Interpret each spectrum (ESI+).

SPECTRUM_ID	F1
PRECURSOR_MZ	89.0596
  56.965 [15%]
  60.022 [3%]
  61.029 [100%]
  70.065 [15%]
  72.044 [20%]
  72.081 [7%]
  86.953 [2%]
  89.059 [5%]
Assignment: Neutral losses: C2H4 to 61.029. Fragments with one fitting formula: 61.029 C2H5O2+. Formula: undetermined. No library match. tR 5.5 min.

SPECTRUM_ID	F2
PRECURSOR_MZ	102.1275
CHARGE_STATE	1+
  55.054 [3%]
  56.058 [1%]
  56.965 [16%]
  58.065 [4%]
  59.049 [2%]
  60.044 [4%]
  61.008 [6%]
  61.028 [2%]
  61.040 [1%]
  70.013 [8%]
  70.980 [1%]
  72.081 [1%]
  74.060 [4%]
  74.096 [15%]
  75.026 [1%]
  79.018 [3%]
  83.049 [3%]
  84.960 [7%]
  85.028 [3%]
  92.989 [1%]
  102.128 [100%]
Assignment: Ion formula C6H16N+; adduct and structure open. tR 5.5 min.

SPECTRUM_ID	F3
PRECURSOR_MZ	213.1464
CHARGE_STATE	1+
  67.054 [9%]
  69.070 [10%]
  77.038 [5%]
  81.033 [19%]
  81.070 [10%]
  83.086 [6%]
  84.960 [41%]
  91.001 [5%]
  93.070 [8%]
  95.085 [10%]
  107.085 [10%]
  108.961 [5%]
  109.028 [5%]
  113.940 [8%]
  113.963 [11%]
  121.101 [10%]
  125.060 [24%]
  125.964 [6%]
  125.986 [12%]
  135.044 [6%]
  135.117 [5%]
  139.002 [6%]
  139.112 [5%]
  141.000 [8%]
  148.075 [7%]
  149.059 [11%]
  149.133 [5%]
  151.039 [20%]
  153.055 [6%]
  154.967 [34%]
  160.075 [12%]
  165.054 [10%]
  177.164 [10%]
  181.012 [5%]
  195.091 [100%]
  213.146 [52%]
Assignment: Tentative composition C10H22NaO3+. This ion alone may not settle the call. Some main peaks are unassigned, so the spectrum may be mixed. tR 5.6 min.

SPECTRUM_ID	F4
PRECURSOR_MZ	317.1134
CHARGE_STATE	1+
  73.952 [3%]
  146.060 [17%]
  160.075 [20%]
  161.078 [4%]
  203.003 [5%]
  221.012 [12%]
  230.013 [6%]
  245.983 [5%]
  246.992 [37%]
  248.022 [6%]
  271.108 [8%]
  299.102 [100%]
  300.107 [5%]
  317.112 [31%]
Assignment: Likely calcium adduct ion: CaC12H23NO6+. Estimated probability 0.56. tR 5.5 min.

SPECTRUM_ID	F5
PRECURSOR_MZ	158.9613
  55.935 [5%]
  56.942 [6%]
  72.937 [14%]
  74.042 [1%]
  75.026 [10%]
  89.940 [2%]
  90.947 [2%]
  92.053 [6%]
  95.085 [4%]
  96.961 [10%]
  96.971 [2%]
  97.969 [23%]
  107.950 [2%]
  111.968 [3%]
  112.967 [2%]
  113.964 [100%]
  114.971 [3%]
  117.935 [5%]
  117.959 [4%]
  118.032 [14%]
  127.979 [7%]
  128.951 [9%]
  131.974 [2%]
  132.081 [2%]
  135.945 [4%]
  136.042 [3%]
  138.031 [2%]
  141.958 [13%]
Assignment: Reads as inorganic or metal-containing ion. Estimated probability 0.80. tR 5.5 min.

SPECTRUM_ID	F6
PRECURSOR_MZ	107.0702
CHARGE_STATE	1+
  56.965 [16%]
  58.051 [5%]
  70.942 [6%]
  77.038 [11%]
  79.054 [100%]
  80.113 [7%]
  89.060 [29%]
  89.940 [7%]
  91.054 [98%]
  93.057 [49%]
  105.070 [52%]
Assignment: Ion formula C4H11O3+; adduct and structure open. Some main peaks are unassigned, so the spectrum may be mixed. tR 5.5 min.

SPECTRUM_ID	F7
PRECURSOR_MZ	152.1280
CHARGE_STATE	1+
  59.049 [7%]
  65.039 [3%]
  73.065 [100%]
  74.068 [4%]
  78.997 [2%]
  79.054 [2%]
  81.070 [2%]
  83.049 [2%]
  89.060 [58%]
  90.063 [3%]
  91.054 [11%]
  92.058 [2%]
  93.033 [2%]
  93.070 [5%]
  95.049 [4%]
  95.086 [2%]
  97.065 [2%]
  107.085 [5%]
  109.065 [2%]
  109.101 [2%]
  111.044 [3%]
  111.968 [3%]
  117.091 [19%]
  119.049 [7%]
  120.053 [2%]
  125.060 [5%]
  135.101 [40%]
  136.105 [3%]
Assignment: [M+NH4]+ of C6H14O3; best candidate, uncertain: 2-(2-Ethoxyethoxy)ethanol, CCOCCOCCO. Likely class: Organooxygen compounds. Estimated probability 0.54. tR 5.6 min.
Fragment ions: 135.101: C6H15O3+ (NH3 lost) | 117.091: C6H13O2+ (H2O + NH3 lost) | 89.060: C4H9O2+ (C2H9NO lost) | 73.065: C4H9O+ (C2H9NO2 lost) | 59.049: C3H7O+ (C3H11NO2 lost)
Possible structures for C6H14O3 [M+NH4]+ (probability): 2-(2-Ethoxyethoxy)ethanol, CCOCCOCCO: 0.54 | something else: 0.46

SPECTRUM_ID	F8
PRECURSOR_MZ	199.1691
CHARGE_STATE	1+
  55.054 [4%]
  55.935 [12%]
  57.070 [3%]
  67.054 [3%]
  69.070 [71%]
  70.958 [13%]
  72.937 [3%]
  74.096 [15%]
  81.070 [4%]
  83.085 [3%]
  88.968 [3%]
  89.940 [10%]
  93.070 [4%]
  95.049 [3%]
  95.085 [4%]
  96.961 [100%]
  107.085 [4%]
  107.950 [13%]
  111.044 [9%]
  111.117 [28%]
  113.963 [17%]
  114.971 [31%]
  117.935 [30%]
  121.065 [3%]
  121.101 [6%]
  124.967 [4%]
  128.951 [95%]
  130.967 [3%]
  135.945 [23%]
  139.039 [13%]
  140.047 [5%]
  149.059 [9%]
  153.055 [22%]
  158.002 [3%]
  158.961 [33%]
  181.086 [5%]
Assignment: Likely formula C12H22O2 ([M+H]+, ion C12H23O2+). Some main peaks are unassigned, so the spectrum may be mixed. tR 5.5 min.

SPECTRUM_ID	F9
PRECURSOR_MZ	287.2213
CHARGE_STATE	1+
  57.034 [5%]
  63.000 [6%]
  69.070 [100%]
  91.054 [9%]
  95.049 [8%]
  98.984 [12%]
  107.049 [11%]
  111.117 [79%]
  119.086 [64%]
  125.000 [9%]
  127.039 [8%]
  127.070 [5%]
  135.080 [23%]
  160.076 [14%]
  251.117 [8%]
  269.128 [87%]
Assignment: Likely 2,2,4-Trimethyl-1,3-pentadienol diisobutyrate, CC(C)C(=O)OCC(C)(C)C(OC(=O)C(C)C)C(C)C (C16H30O4, [M+H]+). Likely class: Carboxylic acids and derivatives. This scan alone may not settle the call. Estimated probability 0.88. tR 5.5 min.
Fragment ions: 135.080: C9H11O+ (C7H20O3 lost) | 127.039: C6H7O3+ (C10H24O lost) | 119.086: C9H11+ (C7H20O4 lost) | 111.117: C8H15+ (C8H16O4 lost) | 107.049: C7H7O+ (C9H24O3 lost) | 95.049: C6H7O+ (C10H24O3 lost) | 91.054: C7H7+ (C9H24O4 lost) | 69.070: C5H9+ | 57.034: C3H5O+
Possible structures for C16H30O4 [M+H]+ (probability): 2,2,4-Trimethyl-1,3-pentadienol diisobutyrate, CC(C)C(=O)OCC(C)(C)C(OC(=O)C(C)C)C(C)C: 0.88 | something else: 0.12

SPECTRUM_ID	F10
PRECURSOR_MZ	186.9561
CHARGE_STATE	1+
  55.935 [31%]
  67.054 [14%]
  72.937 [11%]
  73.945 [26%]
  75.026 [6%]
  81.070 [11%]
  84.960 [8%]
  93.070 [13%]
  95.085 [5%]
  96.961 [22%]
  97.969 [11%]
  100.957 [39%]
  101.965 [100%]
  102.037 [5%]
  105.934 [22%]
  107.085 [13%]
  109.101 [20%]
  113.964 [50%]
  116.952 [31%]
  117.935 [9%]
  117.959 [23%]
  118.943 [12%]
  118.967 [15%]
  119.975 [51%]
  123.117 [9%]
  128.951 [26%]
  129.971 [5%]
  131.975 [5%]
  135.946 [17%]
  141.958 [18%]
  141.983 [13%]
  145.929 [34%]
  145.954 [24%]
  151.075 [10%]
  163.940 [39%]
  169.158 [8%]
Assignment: Reads as inorganic or metal-containing ion. Estimated probability 0.80. tR 5.5 min.

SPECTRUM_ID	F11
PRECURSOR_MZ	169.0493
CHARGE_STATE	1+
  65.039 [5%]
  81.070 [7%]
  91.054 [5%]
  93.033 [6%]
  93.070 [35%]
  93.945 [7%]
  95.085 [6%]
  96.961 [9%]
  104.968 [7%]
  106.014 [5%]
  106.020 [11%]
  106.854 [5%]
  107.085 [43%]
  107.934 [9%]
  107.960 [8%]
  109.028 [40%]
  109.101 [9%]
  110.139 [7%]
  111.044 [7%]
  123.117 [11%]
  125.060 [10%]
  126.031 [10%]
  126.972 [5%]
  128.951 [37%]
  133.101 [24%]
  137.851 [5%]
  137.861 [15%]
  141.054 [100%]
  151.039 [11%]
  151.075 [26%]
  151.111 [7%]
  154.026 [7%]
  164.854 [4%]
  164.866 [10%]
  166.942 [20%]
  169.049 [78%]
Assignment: Likely formula C8H8O4 ([M+H]+, ion C8H9O4+). tR 5.5 min.

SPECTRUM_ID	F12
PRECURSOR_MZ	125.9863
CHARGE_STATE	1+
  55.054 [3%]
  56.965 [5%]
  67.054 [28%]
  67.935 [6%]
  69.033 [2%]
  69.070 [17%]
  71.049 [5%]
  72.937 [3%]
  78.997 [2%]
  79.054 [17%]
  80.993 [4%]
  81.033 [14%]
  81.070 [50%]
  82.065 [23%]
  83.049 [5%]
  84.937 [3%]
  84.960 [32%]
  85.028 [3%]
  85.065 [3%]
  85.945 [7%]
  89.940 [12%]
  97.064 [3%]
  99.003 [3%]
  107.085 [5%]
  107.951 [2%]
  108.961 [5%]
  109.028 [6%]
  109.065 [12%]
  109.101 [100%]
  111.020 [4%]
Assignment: Formula: undetermined. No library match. tR 5.6 min.

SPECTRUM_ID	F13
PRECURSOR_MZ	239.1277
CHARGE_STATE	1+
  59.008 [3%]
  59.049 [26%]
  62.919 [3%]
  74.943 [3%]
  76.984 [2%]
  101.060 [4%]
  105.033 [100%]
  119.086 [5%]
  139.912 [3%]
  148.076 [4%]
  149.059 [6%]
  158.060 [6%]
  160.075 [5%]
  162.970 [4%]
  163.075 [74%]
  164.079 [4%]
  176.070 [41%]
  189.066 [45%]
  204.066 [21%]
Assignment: Likely formula C13H18O4 ([M+H]+, ion C13H19O4+). Estimated probability 0.87. tR 5.6 min.
Fragment ions: 163.075: C10H11O2+ (C3H8O2 lost) | 149.059: C9H9O2+ (C4H10O2 lost) | 119.086: C9H11+ (C4H8O4 lost) | 105.033: C7H5O+ (C6H14O3 lost) | 59.049: C3H7O+ (C10H12O3 lost)
Possible structures for C13H18O4 [M+H]+ (probability): 1-(2-hydroxypropoxy)propan-2-yl benzoate, CC(O)COCC(C)OC(=O)c1ccccc1: 0.14 | 2-(2-hydroxypropoxy)propyl benzoate, CC(O)COC(C)COC(=O)c1ccccc1: 0.05 | 1-(1-hydroxypropan-2-yloxy)propan-2-yl benzoate, CC(CO)OCC(C)OC(=O)c1ccccc1: 0.04 | 2-(1-hydroxypropan-2-yloxy)propyl benzoate, CC(CO)OC(C)COC(=O)c1ccccc1: 0.03 | something else: 0.74

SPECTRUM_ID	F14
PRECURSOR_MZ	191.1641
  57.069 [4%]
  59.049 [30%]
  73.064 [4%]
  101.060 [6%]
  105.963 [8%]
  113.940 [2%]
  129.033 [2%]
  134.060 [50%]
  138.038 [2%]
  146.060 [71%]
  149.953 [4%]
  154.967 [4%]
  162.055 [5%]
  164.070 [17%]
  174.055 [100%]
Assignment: Ion formula C10H23O3+; adduct and structure open. This scan alone may not settle the call. Some main peaks are unassigned, so the spectrum may be mixed. tR 5.6 min.

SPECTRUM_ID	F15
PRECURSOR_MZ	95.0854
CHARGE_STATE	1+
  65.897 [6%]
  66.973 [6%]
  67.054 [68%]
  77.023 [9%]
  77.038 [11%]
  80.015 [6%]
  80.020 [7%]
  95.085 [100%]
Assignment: Ion formula C7H11+; adduct and structure open. This scan alone may not settle the call. Estimated probability 0.98. tR 5.6 min.
Fragment ions: 95.085: C7H11+ (precursor) | 67.054: C5H7+ (C2H4 lost)

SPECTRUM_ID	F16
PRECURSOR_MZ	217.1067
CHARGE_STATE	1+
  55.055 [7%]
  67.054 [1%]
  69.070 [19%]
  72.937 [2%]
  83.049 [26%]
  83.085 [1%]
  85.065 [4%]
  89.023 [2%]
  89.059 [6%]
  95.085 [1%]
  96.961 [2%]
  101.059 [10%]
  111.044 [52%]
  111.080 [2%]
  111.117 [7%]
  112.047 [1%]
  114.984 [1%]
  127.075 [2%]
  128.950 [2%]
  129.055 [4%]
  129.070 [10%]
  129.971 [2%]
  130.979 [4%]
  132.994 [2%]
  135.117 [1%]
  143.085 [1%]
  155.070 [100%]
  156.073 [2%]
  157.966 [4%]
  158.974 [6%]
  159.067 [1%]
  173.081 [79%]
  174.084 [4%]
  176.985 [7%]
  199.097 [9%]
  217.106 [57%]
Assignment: [M+H]+ of C10H16O5; best candidate, uncertain: Lactone G (AA-DEG), O=C1CCCCC(=O)OCCOCCO1. Estimated probability 0.61. tR 5.5 min.
Fragment ions: 217.106: C10H17O5+ (precursor) | 199.097: C10H15O4+ (H2O lost) | 173.081: C8H13O4+ (C2H4O lost) | 155.070: C8H11O3+ (C2H6O2 lost) | 129.055: C6H9O3+ (C4H8O2 lost) | 111.117: C8H15+ (C2H2O5 lost) | 111.044: C6H7O2+ (C4H10O3 lost) | 101.059: C5H9O2+ (C5H8O3 lost) | 89.059: C4H9O2+ (C6H8O3 lost) | 83.049: C5H7O+ (C5H10O4 lost) | 69.070: C5H9+ (C5H8O5 lost) | 55.055: C4H7+ (C6H10O5 lost)
Possible structures for C10H16O5 [M+H]+ (probability): Lactone G (AA-DEG), O=C1CCCCC(=O)OCCOCCO1: 0.61 | something else: 0.39

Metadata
Organisms in the study include: Aspergillaceae sp., Meruliaceae sp.
MS platform: Q Exactive Plus
Study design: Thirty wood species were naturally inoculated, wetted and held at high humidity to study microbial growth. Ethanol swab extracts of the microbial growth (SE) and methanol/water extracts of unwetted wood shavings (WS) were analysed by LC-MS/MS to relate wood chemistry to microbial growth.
Material: unwetted wood shavings
Extract: 50/50 methanol/water
Study: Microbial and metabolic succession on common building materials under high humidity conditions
Keywords: metabolomics, built environment, wood
